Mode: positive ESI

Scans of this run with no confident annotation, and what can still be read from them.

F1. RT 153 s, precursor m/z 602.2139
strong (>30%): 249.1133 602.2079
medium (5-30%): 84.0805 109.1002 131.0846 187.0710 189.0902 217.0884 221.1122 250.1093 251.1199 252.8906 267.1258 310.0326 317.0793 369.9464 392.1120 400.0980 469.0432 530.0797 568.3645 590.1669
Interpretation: Low-mass fragments fit 131.0846 C10H11+, 84.0805 C5H10N+.

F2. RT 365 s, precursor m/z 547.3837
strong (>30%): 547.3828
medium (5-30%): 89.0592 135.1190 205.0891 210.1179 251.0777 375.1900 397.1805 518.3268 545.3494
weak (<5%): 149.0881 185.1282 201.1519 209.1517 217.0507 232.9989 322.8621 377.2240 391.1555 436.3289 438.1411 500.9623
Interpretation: Tentative composition C27H56NaO9+. This ion alone may not settle the call.

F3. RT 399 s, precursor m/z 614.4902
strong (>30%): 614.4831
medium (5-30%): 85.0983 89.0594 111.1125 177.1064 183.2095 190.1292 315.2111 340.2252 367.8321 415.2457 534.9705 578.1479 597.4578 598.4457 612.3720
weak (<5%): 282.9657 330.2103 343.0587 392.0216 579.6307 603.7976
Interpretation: Low-mass fragments fit 89.0594 C4H9O2+. Often a marker: 89.0594 (polyethylene glycol unit); isomers are possible.

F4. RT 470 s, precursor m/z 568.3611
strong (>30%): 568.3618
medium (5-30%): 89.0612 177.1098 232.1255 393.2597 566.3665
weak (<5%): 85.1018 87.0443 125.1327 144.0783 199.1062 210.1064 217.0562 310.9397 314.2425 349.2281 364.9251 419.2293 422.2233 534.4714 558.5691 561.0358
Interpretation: Low-mass fragments fit 125.1327 C9H17+, 87.0443 C4H7O2+, 85.1018 C6H13+.

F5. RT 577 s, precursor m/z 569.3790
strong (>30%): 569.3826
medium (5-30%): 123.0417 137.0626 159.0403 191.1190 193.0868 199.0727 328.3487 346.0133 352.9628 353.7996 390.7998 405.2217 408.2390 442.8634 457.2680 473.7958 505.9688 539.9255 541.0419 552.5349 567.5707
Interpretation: Tentative composition C33H54NaO6+. This ion alone may not settle the call.

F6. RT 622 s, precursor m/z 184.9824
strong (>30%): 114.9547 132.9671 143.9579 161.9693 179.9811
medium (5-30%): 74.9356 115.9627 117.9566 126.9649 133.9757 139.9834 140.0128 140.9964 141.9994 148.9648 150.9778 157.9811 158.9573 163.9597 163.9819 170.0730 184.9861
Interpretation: Likely inorganic or metal-containing ion. Estimated probability 0.80.

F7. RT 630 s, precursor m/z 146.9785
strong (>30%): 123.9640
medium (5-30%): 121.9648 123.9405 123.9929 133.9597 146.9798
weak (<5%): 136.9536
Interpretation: Likely inorganic or metal-containing ion. Estimated probability 0.80.
